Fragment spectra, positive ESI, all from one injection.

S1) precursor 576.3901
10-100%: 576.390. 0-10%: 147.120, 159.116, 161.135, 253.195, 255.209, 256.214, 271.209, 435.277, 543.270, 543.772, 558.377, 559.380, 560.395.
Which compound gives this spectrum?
Tentatively 3beta-{O-glucopyranosyloxy}-22alphaN-spirosol-5-ene, CC1CCC2(NC1)OC1CC3C4CC=C5CC(OC6OC(CO)C(O)C(O)C6O)CCC5(C)C4CCC3(C)C1C2C or a related isomer (C33H53NO7, [M+H]+). Likely class: Steroids and steroid derivatives. A better scan would help confirm this. Retention 268 s.
Peaks:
- m/z 576.390 precursor
- m/z 558.377 C33H52NO6+
- m/z 435.277 C25H39O6+
- m/z 271.209 C19H27O+
- m/z 253.195 C19H25+
- m/z 161.135 C12H17+
- m/z 159.116 C12H15+
Candidates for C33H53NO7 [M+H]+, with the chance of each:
- 3beta-{O-glucopyranosyloxy}-22alphaN-spirosol-5-ene, CC1CCC2(NC1)OC1CC3C4CC=C5CC(OC6OC(CO)C(O)C(O)C6O)CCC5(C)C4CCC3(C)C1C2C: 51%
- none of these: 49%

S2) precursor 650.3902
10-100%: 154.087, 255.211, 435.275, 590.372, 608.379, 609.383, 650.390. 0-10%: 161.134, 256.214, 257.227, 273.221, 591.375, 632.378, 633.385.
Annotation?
Ion formula probably C35H56NO10+. Retention 270 s.
Peaks:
- m/z 650.390 precursor
- m/z 632.378 C35H54NO9+
- m/z 608.379 C33H54NO9+
- m/z 590.372 C33H52NO8+
- m/z 435.275 C25H39O6+
- m/z 273.221 C19H29O+
- m/z 257.227 C19H29+
- m/z 255.211 C19H27+
- m/z 161.134 C12H17+
- m/z 154.087 C8H12NO2+

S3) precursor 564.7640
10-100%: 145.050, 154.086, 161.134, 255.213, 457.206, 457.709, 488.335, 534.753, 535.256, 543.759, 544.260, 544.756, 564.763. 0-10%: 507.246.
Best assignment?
Neutral losses: HF to 544.756, CH2O to 534.753. Low-mass fragments fit 161.134 C12H17+. No formula scored well. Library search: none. Retention 270 s.

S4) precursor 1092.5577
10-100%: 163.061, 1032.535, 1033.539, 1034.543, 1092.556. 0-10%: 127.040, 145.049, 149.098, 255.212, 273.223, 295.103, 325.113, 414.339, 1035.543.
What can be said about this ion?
Ion formula probably C52H86NO23+. Retention 271 s.
Peaks:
- m/z 1092.556 precursor
- m/z 1032.535 C50H82NO21+
- m/z 325.113 C12H21O10+
- m/z 295.103 C11H19O9+
- m/z 273.223 C19H29O+
- m/z 255.212 C19H27+
- m/z 163.061 C6H11O5+
- m/z 149.098 C10H13O+
- m/z 145.049 C6H9O4+
Candidates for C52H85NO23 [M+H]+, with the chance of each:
- CC(=O)OC1CC(C)CNC12OC1CC3C4CCC5CC(OC6OC(CO)C(OC7OC(CO)C(O)C(OC8OCC(O)C(O)C8O)C7OC7OC(CO)C(O)C(O)C7O)C(O)C6O)CCC5(C)C4CCC3(C)C1C2C: 40%
- none of these: 60%

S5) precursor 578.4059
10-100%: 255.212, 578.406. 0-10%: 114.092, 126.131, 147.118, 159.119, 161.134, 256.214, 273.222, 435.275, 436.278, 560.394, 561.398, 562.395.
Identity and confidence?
Likely CC1CCC2(NC1)OC1CC3C4CCC5CC(OC6OC(CO)C(O)C(O)C6O)CCC5(C)C4CCC3(C)C1C2C or a close isomer (C33H55NO7, [M+H]+). Likely class: Steroids and steroid derivatives. Retention 273 s.
Peaks:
- m/z 578.406 precursor
- m/z 560.394 C33H54NO6+
- m/z 435.275 C25H39O6+
- m/z 273.222 C19H29O+
- m/z 255.212 C19H27+
- m/z 161.134 C12H17+
- m/z 159.119 C12H15+
- m/z 147.118 C11H15+
- m/z 114.092 C6H12NO+
Candidates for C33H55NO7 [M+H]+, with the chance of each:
- CC1CCC2(NC1)OC1CC3C4CCC5CC(OC6OC(CO)C(O)C(O)C6O)CCC5(C)C4CCC3(C)C1C2C: 71%
- none of these: 29%

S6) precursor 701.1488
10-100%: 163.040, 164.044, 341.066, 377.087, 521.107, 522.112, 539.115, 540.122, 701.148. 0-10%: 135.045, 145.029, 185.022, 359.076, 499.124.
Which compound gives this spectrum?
Tentatively 3,4,5-tricaffeoylquinic acid, O=C(C=Cc1ccc(O)c(O)c1)OC1CC(O)(C(=O)O)CC(OC(=O)C=Cc2ccc(O)c(O)c2)C1OC(=O)C=Cc1ccc(O)c(O)c1 (C34H30O15, [M+Na]+). Likely class: Organooxygen compounds. Retention 276 s.
Peaks:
- m/z 701.148 precursor
- m/z 185.022 C9H6NaO3+
- m/z 163.040 C9H7O3+
- m/z 145.029 C9H5O2+
- m/z 135.045 C8H7O2+
Candidates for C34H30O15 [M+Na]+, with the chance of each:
- 3,4,5-tricaffeoylquinic acid, O=C(C=Cc1ccc(O)c(O)c1)OC1CC(O)(C(=O)O)CC(OC(=O)C=Cc2ccc(O)c(O)c2)C1OC(=O)C=Cc1ccc(O)c(O)c1: 52%
- 1,3,5-Tricaffeoylquinic acid, O=C(C=Cc1ccc(O)c(O)c1)OC1CC(OC(=O)C=Cc2ccc(O)c(O)c2)(C(=O)O)CC(OC(=O)C=Cc2ccc(O)c(O)c2)C1O: 11%
- O=C(C=Cc1ccc(O)c(O)c1)OC1CC(OC(=O)C=Cc2ccc(O)c(O)c2)(C(=O)O)CC(O)C1OC(=O)C=Cc1ccc(O)c(O)c1: 5%
- O=C(C=Cc1ccc(O)c(O)c1)OC1CCC(O)(C(=O)O)C(OC(=O)C=Cc2ccc(O)c(O)c2)C1OC(=O)C=Cc1ccc(O)c(O)c1: 5%
- none of these: 27%

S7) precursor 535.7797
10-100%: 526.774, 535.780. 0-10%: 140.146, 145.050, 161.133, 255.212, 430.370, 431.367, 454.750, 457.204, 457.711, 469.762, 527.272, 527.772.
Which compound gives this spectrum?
No formula scored well. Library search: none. Retention 282 s.

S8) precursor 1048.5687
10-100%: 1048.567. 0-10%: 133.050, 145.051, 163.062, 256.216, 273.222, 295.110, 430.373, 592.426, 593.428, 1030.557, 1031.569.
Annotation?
Ion formula probably C51H86NO21+. Likely class: Steroids and steroid derivatives. Retention 283 s.
Peaks:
- m/z 1048.567 precursor
- m/z 1030.557 C51H84NO20+
- m/z 593.428 C31H61O10+
- m/z 592.426 C34H58NO7+
- m/z 430.373 C28H48NO2+
- m/z 273.222 C19H29O+
- m/z 163.062 C6H11O5+
- m/z 145.051 C6H9O4+
- m/z 133.050 C5H9O4+

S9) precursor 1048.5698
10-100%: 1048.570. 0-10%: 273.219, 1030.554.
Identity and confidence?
Ion formula probably C51H86NO21+. A better scan would help confirm this. Retention 285 s.

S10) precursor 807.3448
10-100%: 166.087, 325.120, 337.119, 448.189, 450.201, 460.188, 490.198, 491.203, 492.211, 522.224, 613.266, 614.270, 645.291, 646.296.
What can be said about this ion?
Tentatively C=CC1=C(C)C(Cc2[nH]c(C3c4[nH]c(Cc5[nH]c(C=O)c(C)c5CCOC5OC(CO)C(O)C(O)C5O)c(C)c4C(=O)C3C(=O)OC)c(CCC(=O)O)c2C)NC1=O or a related isomer (C41H50N4O13, [M+H]+). Likely class: Tetrapyrroles and derivatives. Retention 286 s.
Peaks:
- m/z 492.211 C21H34NO12+
- m/z 325.120 C18H17N2O4+
- m/z 166.087 C9H12NO2+
Candidates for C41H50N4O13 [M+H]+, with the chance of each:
- C=CC1=C(C)C(Cc2[nH]c(C3c4[nH]c(Cc5[nH]c(C=O)c(C)c5CCOC5OC(CO)C(O)C(O)C5O)c(C)c4C(=O)C3C(=O)OC)c(CCC(=O)O)c2C)NC1=O: 50%
- none of these: 50%

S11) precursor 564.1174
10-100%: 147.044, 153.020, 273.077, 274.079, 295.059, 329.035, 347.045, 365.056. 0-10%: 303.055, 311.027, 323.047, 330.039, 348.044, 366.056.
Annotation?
Tentative formulas, best first: C25H26NO12S+, score 0.17. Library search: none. Retention 289 s.

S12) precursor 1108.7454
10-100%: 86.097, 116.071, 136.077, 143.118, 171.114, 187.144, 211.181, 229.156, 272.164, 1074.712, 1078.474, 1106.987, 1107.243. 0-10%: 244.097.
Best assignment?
Low-mass fragments fit 116.071 C5H10NO2+, 86.097 C5H12N+. No formula scored well. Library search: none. Retention 319 s.

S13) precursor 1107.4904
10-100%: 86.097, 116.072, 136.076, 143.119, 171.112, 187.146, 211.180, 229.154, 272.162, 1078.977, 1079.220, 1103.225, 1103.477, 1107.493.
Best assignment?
Low-mass fragments fit 116.072 C5H10NO2+, 86.097 C5H12N+. No formula scored well. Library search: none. Retention 320 s.

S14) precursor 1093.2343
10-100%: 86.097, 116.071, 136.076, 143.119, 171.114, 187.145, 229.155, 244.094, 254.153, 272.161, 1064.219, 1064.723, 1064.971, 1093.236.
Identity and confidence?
Low-mass fragments fit 116.071 C5H10NO2+, 86.097 C5H12N+. No formula scored well. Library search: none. Retention 322 s.

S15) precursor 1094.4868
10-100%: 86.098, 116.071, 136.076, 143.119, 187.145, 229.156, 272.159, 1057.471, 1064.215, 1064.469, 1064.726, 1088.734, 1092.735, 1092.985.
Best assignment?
Low-mass fragments fit 116.071 C5H10NO2+, 86.098 C5H12N+. No formula scored well. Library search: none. Retention 322 s.

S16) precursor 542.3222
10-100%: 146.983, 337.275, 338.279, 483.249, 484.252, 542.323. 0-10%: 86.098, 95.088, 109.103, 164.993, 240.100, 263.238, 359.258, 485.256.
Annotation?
C26H50NNaO7P+; most likely C26H50NO7P as [M+Na]+. No structure assigned. Likely class: Glycerophospholipids. Retention 402 s.
Peaks:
- m/z 542.323 precursor
- m/z 483.249 C23H41NaO7P+
- m/z 146.983 C2H5NaO4P+
- m/z 109.103 C8H13+
- m/z 86.098 C5H12N+

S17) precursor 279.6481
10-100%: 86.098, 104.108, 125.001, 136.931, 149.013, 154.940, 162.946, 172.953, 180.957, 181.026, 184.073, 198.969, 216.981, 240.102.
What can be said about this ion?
Reads as inorganic or metal-containing ion. A better scan would help confirm this. Retention 402 s.

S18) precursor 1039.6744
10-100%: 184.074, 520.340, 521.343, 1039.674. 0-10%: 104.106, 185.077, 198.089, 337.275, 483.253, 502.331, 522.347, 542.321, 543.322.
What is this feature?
Ion formula probably C52H101N2O14P2+. Likely class: Glycerophospholipids. Retention 402 s.
Peaks:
- m/z 1039.674 precursor
- m/z 184.074 C5H15NO4P+

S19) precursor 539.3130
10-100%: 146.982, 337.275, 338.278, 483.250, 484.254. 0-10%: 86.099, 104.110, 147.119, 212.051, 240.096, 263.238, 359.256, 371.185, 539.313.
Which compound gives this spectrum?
Ion formula probably C24H48N2O9P+. This ion alone may not settle the call. Retention 403 s.
Peaks:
- m/z 539.313 precursor
- m/z 483.250 C20H40N2O9P+
- m/z 359.256 C18H35N2O5+
- m/z 337.275 C21H37O3+
- m/z 263.238 C18H31O+

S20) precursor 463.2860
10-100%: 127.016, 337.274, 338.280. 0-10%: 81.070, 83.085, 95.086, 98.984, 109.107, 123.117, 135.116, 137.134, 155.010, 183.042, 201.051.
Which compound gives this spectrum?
Tentatively CCCCCC=CCC=CCCCCCCCC(=O)OCC(O)COP(=O)(O)OCC or a related isomer (C23H43O7P, [M+H]+). Likely class: Glycerophospholipids. Retention 441 s.
Peaks:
- m/z 337.274 C21H37O3+
- m/z 183.042 C5H12O5P+
- m/z 155.010 C3H8O5P+
- m/z 127.016 C2H8O4P+
- m/z 123.117 C9H15+
- m/z 98.984 H4O4P+
- m/z 95.086 C7H11+
- m/z 81.070 C6H9+
Candidates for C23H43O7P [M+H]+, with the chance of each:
- CCCCCC=CCC=CCCCCCCCC(=O)OCC(O)COP(=O)(O)OCC: 41%
- CCCCCC=CCC=CCCCCCCCC(=O)OC(CO)COP(=O)(O)OCC (in silico): 5%
- none of these: 54%

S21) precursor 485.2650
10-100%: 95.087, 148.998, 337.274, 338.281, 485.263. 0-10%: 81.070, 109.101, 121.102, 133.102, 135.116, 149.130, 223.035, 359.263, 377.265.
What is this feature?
Tentatively CCCCCC=CCC=CCCCCCCCC(=O)OCC(O)COP(=O)(O)OCC or a related isomer (C23H43O7P, [M+Na]+). Likely class: Glycerophospholipids. Retention 442 s.
Peaks:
- m/z 485.263 precursor
- m/z 223.035 C5H13NaO6P+
- m/z 148.998 C2H7NaO4P+
- m/z 133.102 C10H13+
- m/z 121.102 C9H13+
- m/z 95.087 C7H11+
- m/z 81.070 C6H9+
Candidates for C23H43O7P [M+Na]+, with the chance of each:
- CCCCCC=CCC=CCCCCCCCC(=O)OCC(O)COP(=O)(O)OCC: 35%
- CCCCCC=CCC=CCCCCCCCC(=O)OCC(O)COP(=O)(OC)OC (in silico): 7%
- none of these: 58%

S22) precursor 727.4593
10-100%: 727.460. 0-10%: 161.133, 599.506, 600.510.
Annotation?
Ion formula probably C37H68NaO12+. This ion alone may not settle the call. Retention 455 s.

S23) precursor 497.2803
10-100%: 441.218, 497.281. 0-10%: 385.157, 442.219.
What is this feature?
Ion formula probably C32H37N2O3+. A better scan would help confirm this. Retention 490 s.
Peaks:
- m/z 497.281 precursor
- m/z 441.218 C28H29N2O3+
- m/z 385.157 C24H21N2O3+

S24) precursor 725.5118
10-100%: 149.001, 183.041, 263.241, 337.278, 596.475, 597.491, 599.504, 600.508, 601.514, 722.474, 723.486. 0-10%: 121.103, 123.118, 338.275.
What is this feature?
C41H74O8P+; most likely C41H73O8P as [M+H]+. No structure assigned. Likely class: Glycerophospholipids. Retention 544 s.
Peaks:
- m/z 599.504 C39H67O4+
- m/z 337.278 C21H37O3+
- m/z 149.001 C4H6O4P+
- m/z 123.118 C9H15+
- m/z 121.103 C9H13+
Candidates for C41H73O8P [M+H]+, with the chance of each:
- CCCCCC=CCC=CCCCCCCCC(=O)OCC(COP(=O)(O)OCC)OC(=O)CCCCCCCC=CCC=CCCCCC: 30%
- CCC=CCC=CCC=CCCCCCCCCCC(=O)OC(COC(=O)CCCCCCCC=CCCCCCC)COP(=O)(O)OCC: 7%
- CCCCC=CCC=CCCCCCCCC(=O)OCC(COP(=O)(O)OCC)OC(=O)CCCCCCCC=CCC=CCCCCCC: 3%
- none of these: 60%

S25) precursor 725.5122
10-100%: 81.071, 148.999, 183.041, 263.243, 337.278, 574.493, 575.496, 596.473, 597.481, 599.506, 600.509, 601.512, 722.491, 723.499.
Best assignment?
C41H74O8P+; most likely C41H73O8P as [M+H]+. No structure assigned. Likely class: Glycerophospholipids. Retention 576 s.
Peaks:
- m/z 599.506 C39H67O4+
- m/z 337.278 C21H37O3+
- m/z 183.041 C5H12O5P+
- m/z 148.999 C4H6O4P+
- m/z 81.071 C6H9+
Candidates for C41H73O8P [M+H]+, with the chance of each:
- CCCCCC=CCC=CCCCCCCCC(=O)OCC(COP(=O)(O)OCC)OC(=O)CCCCCCCC=CCC=CCCCCC: 30%
- CCC=CCC=CCC=CCCCCCCCCCC(=O)OC(COC(=O)CCCCCCCC=CCCCCCC)COP(=O)(O)OCC: 7%
- CCCCC=CCC=CCCCCCCCC(=O)OCC(COP(=O)(O)OCC)OC(=O)CCCCCCCC=CCC=CCCCCCC: 3%
- none of these: 60%

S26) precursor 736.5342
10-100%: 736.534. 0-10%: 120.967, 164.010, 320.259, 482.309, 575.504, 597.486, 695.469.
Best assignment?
Ion formula probably C40H75NNaO9+. A better scan would help confirm this. Retention 594 s.
Peaks:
- m/z 736.534 precursor
- m/z 482.309 C24H45NNaO7+

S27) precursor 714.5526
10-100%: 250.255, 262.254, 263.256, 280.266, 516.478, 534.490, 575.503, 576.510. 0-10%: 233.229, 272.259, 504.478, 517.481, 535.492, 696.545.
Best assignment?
A weak lead: HexCer 34:2;O3, C40H75NO9, [M+H]+. Retention 595 s.
Peaks:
- m/z 696.545 C40H74NO8+
- m/z 575.503 C37H67O4+
- m/z 534.490 C34H64NO3+
- m/z 516.478 C34H62NO2+
- m/z 504.478 C33H62NO2+
- m/z 280.266 C18H34NO+
- m/z 272.259 C16H34NO2+
- m/z 262.254 C18H32N+
- m/z 250.255 C17H32N+
- m/z 233.229 C17H29+

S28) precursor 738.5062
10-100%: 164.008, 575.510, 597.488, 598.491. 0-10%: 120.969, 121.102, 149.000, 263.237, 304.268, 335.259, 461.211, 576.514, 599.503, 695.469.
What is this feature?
The ion is C41H73NO8P+. Retention 615 s.

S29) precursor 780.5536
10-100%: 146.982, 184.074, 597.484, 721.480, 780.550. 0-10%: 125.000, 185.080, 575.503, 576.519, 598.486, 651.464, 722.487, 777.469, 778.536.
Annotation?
Ion formula probably C42H80NNaO8P+. Likely class: Glycerophospholipids. Retention 618 s.
Peaks:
- m/z 780.550 precursor
- m/z 721.480 C39H71NaO8P+
- m/z 146.982 C2H5NaO4P+

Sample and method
Source given for the study: food metagenome
Mass spectrometer: maXis
Study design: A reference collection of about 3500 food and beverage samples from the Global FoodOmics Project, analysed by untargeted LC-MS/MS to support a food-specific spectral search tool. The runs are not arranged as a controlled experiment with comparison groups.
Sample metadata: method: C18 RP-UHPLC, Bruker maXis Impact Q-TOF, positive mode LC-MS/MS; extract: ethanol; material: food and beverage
Title: Global Foodomics dataset 3500
Tags: food
